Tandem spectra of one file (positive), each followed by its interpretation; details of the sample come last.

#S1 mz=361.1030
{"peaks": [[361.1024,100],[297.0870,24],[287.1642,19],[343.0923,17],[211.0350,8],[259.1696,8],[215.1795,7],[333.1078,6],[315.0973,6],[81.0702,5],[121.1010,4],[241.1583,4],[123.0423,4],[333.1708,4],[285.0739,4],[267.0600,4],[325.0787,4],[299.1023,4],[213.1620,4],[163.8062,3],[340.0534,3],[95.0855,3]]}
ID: Losses from the precursor: H2O to 343.0923, CO to 333.1078, CH2O2 to 315.0973, CH2O2 + H2O to 297.0870. By mass alone: 121.1010 C9H13+, 95.0855 C7H11+, 81.0702 C6H9+. Retention 3.2 min.

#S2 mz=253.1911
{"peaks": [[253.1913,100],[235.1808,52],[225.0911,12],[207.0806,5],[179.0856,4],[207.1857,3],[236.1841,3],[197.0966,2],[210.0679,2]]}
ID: Likely formula C14H24N2O2 ([M+H]+, ion C14H25N2O2+). Confidence 0.73. Retention 3.2 min.
Peak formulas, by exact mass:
207.1857 C13H23N2+ (loss of CH2O2)
235.1808 C14H23N2O+ (loss of H2O)
253.1913 precursor
Ranked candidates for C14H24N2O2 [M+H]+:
28% 10-(1-methylimidazol-2-yl)decanoic acid, Cn1ccnc1CCCCCCCCCC(=O)O
72% none of these

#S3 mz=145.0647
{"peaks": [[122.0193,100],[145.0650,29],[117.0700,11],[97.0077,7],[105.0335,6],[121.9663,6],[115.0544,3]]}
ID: Ion formula C10H9O+; adduct and structure open. May be an in-source fragment. Some main peaks are unassigned, so the spectrum may be mixed. Retention 3.2 min.

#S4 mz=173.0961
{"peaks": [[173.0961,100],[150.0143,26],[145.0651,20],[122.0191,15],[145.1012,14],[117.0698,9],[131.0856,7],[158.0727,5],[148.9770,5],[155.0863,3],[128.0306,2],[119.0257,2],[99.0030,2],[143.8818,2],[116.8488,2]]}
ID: Ion formula C12H13O+; adduct and structure open. Confidence 0.98. Retention 3.2 min.
Peak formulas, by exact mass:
117.0698 C9H9+ (loss of C3H4O)
131.0856 C10H11+ (loss of C2H2O)
145.0651 C10H9O+ (loss of C2H4)
145.1012 C11H13+ (loss of CO)
155.0863 C12H11+ (loss of H2O)
158.0727 C11H10O+•
173.0961 precursor

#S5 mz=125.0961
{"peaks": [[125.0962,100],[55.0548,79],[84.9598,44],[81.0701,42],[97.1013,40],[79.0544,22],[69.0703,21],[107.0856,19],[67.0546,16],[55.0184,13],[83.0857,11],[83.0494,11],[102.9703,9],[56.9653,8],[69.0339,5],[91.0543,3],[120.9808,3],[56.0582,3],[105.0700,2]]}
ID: Likely formula C8H12O ([M+H]+, ion C8H13O+). Confidence 0.79. Retention 3.2 min.
Peak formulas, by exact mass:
55.0184 C3H3O+ (loss of C5H10)
55.0548 C4H7+ (loss of C4H6O)
67.0546 C5H7+ (loss of C3H6O)
69.0339 C4H5O+ (loss of C4H8)
69.0703 C5H9+ (loss of C3H4O)
79.0544 C6H7+ (loss of C2H6O)
81.0701 C6H9+ (loss of C2H4O)
83.0494 C5H7O+ (loss of C3H6)
83.0857 C6H11+ (loss of C2H2O)
91.0543 C7H7+ (loss of CH6O)
97.1013 C7H13+ (loss of CO)
107.0856 C8H11+ (loss of H2O)
125.0962 precursor

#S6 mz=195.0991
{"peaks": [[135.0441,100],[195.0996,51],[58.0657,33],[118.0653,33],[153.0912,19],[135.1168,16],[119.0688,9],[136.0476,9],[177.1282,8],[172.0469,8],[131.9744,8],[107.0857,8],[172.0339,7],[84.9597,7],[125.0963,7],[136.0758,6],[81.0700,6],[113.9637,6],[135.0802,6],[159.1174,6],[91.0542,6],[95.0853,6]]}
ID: Ion formula probably C9H16NaO3+. This spectrum alone may not be enough to confirm it. Retention 3.2 min.

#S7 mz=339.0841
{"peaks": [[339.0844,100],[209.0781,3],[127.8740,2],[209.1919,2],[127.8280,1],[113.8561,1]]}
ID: Ion formula probably C17H16NaO6+. A better scan would help confirm this. Retention 3.2 min.

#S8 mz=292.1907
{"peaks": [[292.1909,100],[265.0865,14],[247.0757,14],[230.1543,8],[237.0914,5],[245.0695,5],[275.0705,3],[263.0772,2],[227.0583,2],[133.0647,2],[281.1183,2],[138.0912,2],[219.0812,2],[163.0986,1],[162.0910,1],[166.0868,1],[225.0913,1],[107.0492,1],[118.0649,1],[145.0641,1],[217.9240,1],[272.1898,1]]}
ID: By mass alone: 166.0868 C9H12NO2+, 163.0986 C8H11N4+, 138.0912 C8H12NO+, 118.0649 C8H8N+, 107.0492 C7H7O+. Retention 3.2 min.

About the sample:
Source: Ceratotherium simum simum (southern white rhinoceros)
Instrument: Q Exactive
Preparation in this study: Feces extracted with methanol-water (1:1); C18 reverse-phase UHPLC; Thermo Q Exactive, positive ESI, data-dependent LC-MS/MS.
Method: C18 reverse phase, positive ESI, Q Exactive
Material: feces
Extract: methanol-water (1:1)
Sex: female
Health: healthy
Project: SD Zoo - Rhino fecal samples 2019
Accession: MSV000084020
